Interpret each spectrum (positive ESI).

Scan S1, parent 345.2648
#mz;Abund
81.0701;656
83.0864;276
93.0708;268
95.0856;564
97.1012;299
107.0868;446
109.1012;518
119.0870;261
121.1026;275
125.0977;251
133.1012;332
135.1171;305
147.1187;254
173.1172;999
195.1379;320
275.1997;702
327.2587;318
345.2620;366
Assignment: Candidate ion formulas, none certain: C19H37O5+ (score 0.11, explains 48%). By mass alone: 173.1172 C9H17O3+, 135.1171 C10H15+, 133.1012 C10H13+, 109.1012 C8H13+, 97.1012 C7H13+, 95.0856 C7H11+, 81.0701 C6H9+. Elutes at 3.6 min.

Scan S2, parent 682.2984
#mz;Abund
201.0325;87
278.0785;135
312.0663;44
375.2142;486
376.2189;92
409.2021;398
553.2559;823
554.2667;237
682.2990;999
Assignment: Ion formula probably C30H49N3NaO11S+. Another ion of the same compound would help confirm this. Confidence 0.64. Elutes at 4.0 min.
Assigned peaks: 682.2990: C30H49N3NaO11S+ precursor; 553.2559: C25H42N2NaO8S+; 409.2021: C20H34NaO5S+; 201.0325: C7H9N2O3S+

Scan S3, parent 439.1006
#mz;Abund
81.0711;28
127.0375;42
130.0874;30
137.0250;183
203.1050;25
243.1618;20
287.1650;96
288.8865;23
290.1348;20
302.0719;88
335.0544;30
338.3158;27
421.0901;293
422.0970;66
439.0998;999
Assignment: Ion formula probably C21H20NaO9+. Confidence 0.70. Elutes at 3.4 min.
Assigned peaks: 439.0998: C21H20NaO9+ precursor; 422.0970: C21H19NaO8+•; 421.0901: C21H18NaO8+ (loss of H2O); 335.0544: C19H11O6+; 127.0375: C4H8NaO3+

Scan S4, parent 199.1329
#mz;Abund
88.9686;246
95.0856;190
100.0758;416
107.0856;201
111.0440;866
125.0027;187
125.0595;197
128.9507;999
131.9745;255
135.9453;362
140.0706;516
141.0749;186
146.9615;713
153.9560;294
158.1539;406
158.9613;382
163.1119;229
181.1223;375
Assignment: Composition C11H19O3+; not identified further. This scan alone may not settle the call. Some main peaks are unassigned, so the spectrum may be mixed. Elutes at 4.0 min.

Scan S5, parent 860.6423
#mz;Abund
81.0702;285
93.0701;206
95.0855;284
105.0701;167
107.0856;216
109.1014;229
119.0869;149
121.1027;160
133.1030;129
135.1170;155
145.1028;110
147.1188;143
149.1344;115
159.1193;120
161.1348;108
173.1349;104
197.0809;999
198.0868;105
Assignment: By mass alone: 135.1170 C10H15+, 109.1014 C8H13+, 107.0856 C8H11+, 105.0701 C8H9+, 95.0855 C7H11+, 93.0701 C7H9+, 81.0702 C6H9+. Elutes at 6.9 min.

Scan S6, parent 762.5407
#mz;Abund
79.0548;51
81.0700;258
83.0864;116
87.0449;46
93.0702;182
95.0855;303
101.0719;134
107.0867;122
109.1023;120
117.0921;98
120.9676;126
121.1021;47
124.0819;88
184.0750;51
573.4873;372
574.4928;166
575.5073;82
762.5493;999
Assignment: By mass alone: 95.0855 C7H11+, 93.0702 C7H9+, 81.0700 C6H9+, 79.0548 C6H7+. Elutes at 6.4 min.

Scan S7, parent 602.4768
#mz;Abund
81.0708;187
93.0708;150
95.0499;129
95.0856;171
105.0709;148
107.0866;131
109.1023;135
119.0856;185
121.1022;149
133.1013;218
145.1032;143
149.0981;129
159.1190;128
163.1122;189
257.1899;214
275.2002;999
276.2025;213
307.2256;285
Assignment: By mass alone: 163.1122 C11H15O+, 133.1013 C10H13+, 119.0856 C9H11+, 95.0856 C7H11+. Elutes at 6.4 min.

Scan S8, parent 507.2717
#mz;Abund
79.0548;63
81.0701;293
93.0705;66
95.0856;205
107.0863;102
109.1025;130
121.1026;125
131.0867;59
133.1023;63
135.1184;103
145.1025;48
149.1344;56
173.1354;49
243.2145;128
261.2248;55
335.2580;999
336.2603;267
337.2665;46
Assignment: Likely the lipid LPG 18:3 (C24H43O9P, [M+H]+). This scan alone may not settle the call. Confidence 0.84. Elutes at 4.2 min.
Assigned peaks: 335.2580: C21H35O3+; 107.0863: C8H11+; 95.0856: C7H11+; 93.0705: C7H9+; 81.0701: C6H9+; 79.0548: C6H7+

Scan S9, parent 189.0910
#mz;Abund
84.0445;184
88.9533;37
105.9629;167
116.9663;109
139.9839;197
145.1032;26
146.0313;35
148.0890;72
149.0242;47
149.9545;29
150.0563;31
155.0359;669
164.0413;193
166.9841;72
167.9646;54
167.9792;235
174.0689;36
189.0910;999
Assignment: Composition C12H13O2+; not identified further. May be an in-source fragment. Some main peaks are unassigned, so the spectrum may be mixed. Elutes at 3.9 min.

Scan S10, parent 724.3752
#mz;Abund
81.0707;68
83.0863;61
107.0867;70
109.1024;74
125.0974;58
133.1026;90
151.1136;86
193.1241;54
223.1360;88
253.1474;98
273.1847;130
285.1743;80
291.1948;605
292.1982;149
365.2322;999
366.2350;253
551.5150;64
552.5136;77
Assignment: C33H58NO16+; most likely C33H54O16 as [M+NH4]+. No structure assigned. Another ion of the same compound would help confirm this. Confidence 0.75. Elutes at 3.9 min.
Assigned peaks: 365.2322: C21H33O5+; 291.1948: C18H27O3+; 273.1847: C18H25O2+; 83.0863: C6H11+; 81.0707: C6H9+

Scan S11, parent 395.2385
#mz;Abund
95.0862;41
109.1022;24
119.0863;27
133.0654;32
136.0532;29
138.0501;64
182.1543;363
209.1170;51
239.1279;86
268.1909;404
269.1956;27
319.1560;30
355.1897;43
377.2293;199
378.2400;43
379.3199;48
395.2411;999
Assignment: Candidate ion formulas, none certain: C17H35N2O8+ (score 0.73, explains 53%). Top candidate: [M+H]+ of C17H34N2O8. If C17H35N2O8+: assigned ions: 377.2293 C17H33N2O7+, 268.1909 C15H26NO3+, 209.1170 C12H17O3+, 182.1543 C11H20NO+, 133.0654 C9H9O+, 119.0863 C9H11+, 95.0862 C7H11+. Elutes at 4.8 min.

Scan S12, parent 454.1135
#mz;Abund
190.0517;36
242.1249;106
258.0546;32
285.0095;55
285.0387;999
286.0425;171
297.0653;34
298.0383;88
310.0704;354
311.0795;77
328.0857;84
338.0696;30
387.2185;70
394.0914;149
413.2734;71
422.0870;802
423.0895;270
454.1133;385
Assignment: Losses from the precursor: CH4O to 422.0870, C2H4O2 to 394.0914. Elutes at 4.1 min.

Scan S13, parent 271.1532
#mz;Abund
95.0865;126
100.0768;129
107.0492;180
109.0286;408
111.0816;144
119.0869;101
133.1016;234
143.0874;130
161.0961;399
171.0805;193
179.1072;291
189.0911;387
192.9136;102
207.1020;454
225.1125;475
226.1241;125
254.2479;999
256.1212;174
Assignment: C14H23O5+; most likely C14H22O5 as [M+H]+. No structure assigned. Confidence 0.91. Elutes at 4.5 min.
Assigned peaks: 225.1125: C12H17O4+ (loss of C2H6O); 207.1020: C12H15O3+ (loss of C2H8O2); 189.0911: C12H13O2+ (loss of C2H10O3); 179.1072: C11H15O2+ (loss of C3H8O3); 171.0805: C12H11O+; 161.0961: C11H13O+; 133.1016: C10H13+; 109.0286: C6H5O2+; 107.0492: C7H7O+; 95.0865: C7H11+

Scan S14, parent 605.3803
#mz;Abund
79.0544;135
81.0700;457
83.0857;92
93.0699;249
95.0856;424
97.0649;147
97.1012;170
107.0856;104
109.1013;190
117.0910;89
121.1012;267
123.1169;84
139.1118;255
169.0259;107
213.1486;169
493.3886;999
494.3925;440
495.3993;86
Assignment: By mass alone: 139.1118 C9H15O+, 123.1169 C9H15+, 121.1012 C9H13+, 117.0910 C6H13O2+, 109.1013 C8H13+, 107.0856 C8H11+, 97.1012 C7H13+, 97.0649 C6H9O+, 95.0856 C7H11+, 93.0699 C7H9+, 83.0857 C6H11+, 81.0700 C6H9+, 79.0544 C6H7+. Elutes at 5.7 min.

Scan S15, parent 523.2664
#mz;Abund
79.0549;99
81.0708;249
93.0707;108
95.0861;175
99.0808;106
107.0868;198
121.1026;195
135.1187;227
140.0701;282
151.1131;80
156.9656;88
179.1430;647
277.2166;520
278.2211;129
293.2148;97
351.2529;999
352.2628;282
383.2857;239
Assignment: Ion formula probably C29H40NaO7+. Confidence 0.57. Elutes at 4.3 min.
Assigned peaks: 351.2529: C21H35O4+; 277.2166: C18H29O2+; 179.1430: C12H19O+; 99.0808: C6H11O+; 95.0861: C7H11+; 93.0707: C7H9+; 81.0708: C6H9+; 79.0549: C6H7+

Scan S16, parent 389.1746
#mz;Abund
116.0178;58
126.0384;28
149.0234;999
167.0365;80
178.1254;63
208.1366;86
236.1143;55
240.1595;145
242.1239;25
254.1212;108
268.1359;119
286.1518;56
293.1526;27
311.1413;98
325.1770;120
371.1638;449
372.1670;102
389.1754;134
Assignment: Candidate ion formulas, none certain: C17H29N2O6S+ (score 0.51, explains 80%). Top candidate: [M+H]+ of C17H28N2O6S. If C17H29N2O6S+: fragment formulas: 371.1638 C17H27N2O5S+, 325.1770 C16H25N2O5+, 311.1413 C15H23N2O3S+, 268.1359 C14H22NO2S+, 254.1212 C13H20NO2S+, 240.1595 C13H22NO3+, 208.1366 C9H22NO2S+, 178.1254 C8H20NOS+, 149.0234 C8H5O3+. Losses from the precursor: H2O to 371.1638. Elutes at 3.9 min.

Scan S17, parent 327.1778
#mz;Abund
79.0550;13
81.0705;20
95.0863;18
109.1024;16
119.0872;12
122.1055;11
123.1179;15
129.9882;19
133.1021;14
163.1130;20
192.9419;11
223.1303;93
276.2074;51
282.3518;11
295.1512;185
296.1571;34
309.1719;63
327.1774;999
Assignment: C15H28NaO6+; most likely C15H28O6 as [M+Na]+. No structure assigned. Confidence 0.90. Elutes at 4.2 min.
Assigned peaks: 327.1774: C15H28NaO6+ precursor; 295.1512: C14H24NaO5+ (loss of CH4O); 223.1303: C11H20NaO3+; 133.1021: C10H13+; 95.0863: C7H11+; 81.0705: C6H9+; 79.0550: C6H7+

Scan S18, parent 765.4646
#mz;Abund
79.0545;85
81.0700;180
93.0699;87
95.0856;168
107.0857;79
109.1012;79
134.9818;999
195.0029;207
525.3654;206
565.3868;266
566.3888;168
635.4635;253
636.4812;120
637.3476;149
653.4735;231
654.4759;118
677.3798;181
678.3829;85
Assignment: By mass alone: 109.1012 C8H13+, 107.0857 C8H11+, 95.0856 C7H11+, 93.0699 C7H9+, 81.0700 C6H9+, 79.0545 C6H7+. Elutes at 6.2 min.

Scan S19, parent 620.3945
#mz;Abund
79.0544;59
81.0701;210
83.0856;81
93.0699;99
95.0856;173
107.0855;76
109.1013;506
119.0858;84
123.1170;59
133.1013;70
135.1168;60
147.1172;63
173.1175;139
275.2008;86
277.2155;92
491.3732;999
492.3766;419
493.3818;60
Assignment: Candidate ion formulas, none certain: C38H54NO6+ (score 0.73, explains 94%). If C38H54NO6+: fragment formulas: 277.2155 C18H29O2+, 275.2008 C18H27O2+, 173.1175 C9H17O3+, 147.1172 C11H15+, 135.1168 C10H15+, 133.1013 C10H13+, 123.1170 C9H15+, 119.0858 C9H11+, 109.1013 C8H13+, 107.0855 C8H11+, 95.0856 C7H11+, 93.0699 C7H9+, 83.0856 C6H11+, 81.0701 C6H9+, 79.0544 C6H7+. Elutes at 6.0 min.

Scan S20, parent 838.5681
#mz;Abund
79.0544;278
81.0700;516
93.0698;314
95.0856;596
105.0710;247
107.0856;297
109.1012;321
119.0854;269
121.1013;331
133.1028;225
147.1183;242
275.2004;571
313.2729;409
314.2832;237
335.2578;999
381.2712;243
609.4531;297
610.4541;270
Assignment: By mass alone: 121.1013 C9H13+, 119.0854 C9H11+, 109.1012 C8H13+, 107.0856 C8H11+, 95.0856 C7H11+, 93.0698 C7H9+, 81.0700 C6H9+, 79.0544 C6H7+. Elutes at 5.8 min.

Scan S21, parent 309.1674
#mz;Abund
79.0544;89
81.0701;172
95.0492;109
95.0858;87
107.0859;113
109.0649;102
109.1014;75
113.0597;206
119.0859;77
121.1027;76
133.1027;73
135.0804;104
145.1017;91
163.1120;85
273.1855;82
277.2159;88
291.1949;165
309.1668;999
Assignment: C15H26NaO5+; most likely C15H26O5 as [M+Na]+. No structure assigned. Confidence 0.76. Elutes at 4.5 min.
Assigned peaks: 309.1668: C15H26NaO5+ precursor; 163.1120: C11H15O+; 145.1017: C11H13+; 135.0804: C9H11O+; 119.0859: C9H11+; 113.0597: C6H9O2+; 109.1014: C8H13+; 109.0649: C7H9O+; 107.0859: C8H11+; 95.0858: C7H11+; 95.0492: C6H7O+; 81.0701: C6H9+; 79.0544: C6H7+

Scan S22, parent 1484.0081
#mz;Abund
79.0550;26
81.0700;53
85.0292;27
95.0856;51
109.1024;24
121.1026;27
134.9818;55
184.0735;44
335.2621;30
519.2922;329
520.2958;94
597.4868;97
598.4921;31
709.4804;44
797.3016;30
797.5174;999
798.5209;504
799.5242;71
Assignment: By mass alone: 95.0856 C7H11+, 81.0700 C6H9+. Elutes at 6.2 min.

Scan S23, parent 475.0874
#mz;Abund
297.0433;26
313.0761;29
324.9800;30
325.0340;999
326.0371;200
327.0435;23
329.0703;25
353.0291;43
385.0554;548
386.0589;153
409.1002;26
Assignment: C22H19O12+; most likely C22H18O12 as [M+H]+. No structure assigned. Confidence 0.85. Elutes at 3.4 min.
Assigned peaks: 385.0554: C19H13O9+ (loss of C3H6O3); 325.0340: C17H9O7+

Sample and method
Source: Zea mays with Bacillus subtilis
Acquired on: Q-Exactive
Preparation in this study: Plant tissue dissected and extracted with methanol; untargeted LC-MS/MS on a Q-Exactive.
Extract: methanol
Treatment: Bacillus subtilis inoculation
Material: corn plant tissue
Study: Corn-Bacillus Interaction V
